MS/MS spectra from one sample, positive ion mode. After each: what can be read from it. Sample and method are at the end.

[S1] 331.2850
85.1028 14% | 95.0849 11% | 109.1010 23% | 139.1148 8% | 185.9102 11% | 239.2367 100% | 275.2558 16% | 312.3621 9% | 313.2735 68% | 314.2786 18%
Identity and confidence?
C19H39O4+; most likely C19H38O4 as [M+H]+. No structure assigned. Likely class: Glycerolipids. RT 9.4 min.
Fragment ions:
- 95.0849 C7H11+
- 109.1010 C8H13+
- 239.2367 C16H31O+ loss of C3H8O3
- 275.2558 C16H35O3+ loss of C3H4O
- 313.2735 C19H37O3+ loss of H2O

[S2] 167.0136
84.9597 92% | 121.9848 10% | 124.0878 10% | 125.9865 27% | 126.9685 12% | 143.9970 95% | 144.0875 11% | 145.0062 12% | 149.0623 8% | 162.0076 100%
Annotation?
Reads as calcium adduct ion (CaC5H7N2O2+). This scan alone may not settle the call. RT 9.2 min.

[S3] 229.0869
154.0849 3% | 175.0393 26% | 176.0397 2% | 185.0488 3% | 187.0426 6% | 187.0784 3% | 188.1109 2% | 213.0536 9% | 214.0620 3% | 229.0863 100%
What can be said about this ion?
C14H13O3+; most likely C14H12O3 as [M+H]+. No structure assigned. Likely class: Coumarins and derivatives. RT 9.2 min.
Possible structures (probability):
- 0.10 angenomalin, C=C(C)C1Cc2c(ccc3ccc(=O)oc23)O1 as [M+H]+
- 0.03 Marmesin, CC(C)(O)C1Cc2cc3ccc(=O)oc3cc2O1 as [M+H-H2O]+
- 0.87 not listed
Fragment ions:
- 175.0393 C10H7O3+ loss of C4H6
- 213.0536 C13H9O3+ loss of CH4
- 229.0863 C14H13O3+ precursor

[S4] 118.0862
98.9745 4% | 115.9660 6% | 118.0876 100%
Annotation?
Best ion formula, uncertain: C5H12NO2+. RT 9.5 min.

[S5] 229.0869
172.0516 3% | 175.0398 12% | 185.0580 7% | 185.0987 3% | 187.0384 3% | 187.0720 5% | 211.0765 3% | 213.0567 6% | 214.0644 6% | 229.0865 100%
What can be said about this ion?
Best ion formula, uncertain: C14H13O3+. RT 9.3 min.

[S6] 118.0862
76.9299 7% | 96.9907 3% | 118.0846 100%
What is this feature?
Best ion formula, uncertain: C5H12NO2+. RT 9.3 min.

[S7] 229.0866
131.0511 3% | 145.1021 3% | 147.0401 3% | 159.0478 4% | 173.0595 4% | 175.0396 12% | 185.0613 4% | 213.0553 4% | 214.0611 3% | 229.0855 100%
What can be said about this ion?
Composition C14H13O3+; not identified further. This scan alone may not settle the call. RT 9.3 min.

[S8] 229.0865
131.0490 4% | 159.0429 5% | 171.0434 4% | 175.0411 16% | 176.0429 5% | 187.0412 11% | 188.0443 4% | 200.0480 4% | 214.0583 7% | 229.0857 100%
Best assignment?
Composition C14H13O3+; not identified further. RT 9.1 min.

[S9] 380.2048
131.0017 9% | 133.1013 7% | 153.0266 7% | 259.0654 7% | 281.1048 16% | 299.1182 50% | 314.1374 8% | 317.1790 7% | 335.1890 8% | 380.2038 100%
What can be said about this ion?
By mass alone: 133.1013 C10H13+. RT 9.4 min.

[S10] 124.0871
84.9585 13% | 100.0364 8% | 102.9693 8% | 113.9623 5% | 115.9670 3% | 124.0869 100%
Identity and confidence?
Best ion formula, uncertain: C6H10N3+. RT 9.3 min.

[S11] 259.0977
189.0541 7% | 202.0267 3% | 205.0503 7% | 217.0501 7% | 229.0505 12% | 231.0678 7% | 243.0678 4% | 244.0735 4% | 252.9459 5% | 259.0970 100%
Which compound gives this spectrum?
C15H15O4+; most likely C15H14O4 as [M+H]+. No structure assigned. RT 9.5 min.
Fragment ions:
- 189.0541 C11H9O3+ loss of C4H6O
- 205.0503 C11H9O4+ loss of C4H6
- 217.0501 C12H9O4+ loss of C3H6
- 229.0505 C13H9O4+ loss of C2H6
- 259.0970 C15H15O4+ precursor

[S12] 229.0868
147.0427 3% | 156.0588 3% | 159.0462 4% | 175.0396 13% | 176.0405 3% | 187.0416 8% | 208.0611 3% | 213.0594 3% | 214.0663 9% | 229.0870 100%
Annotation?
Composition C14H13O3+; not identified further. RT 9.2 min.

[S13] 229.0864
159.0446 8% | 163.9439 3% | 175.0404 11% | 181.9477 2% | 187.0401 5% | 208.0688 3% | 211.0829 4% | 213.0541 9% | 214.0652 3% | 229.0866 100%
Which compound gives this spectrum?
Composition C14H13O3+; not identified further. RT 9.3 min.

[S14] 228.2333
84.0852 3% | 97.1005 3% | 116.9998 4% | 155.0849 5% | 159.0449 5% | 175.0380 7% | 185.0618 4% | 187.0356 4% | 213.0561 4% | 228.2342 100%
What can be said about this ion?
By mass alone: 97.1005 C7H13+. RT 9.4 min.

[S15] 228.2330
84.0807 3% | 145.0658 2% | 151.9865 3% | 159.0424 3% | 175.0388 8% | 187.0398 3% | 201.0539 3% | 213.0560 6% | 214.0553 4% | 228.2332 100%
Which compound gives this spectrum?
Best ion formula, uncertain: C14H30NO+. This scan alone may not settle the call. RT 9.4 min.

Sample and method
Species: Citrus sinensis
Instrument: maXis 4G
Study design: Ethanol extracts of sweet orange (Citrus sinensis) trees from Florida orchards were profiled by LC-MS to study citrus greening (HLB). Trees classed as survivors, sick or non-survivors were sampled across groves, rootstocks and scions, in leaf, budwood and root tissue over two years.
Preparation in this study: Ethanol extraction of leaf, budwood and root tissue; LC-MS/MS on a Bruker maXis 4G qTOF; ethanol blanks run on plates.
Sample metadata: health: Sick; material: Leaf; genotype: rootstock Sour Orange; setting: orchard grove; strain: Parson Brown scion; disease rating: 4; extract: ethanol
Title: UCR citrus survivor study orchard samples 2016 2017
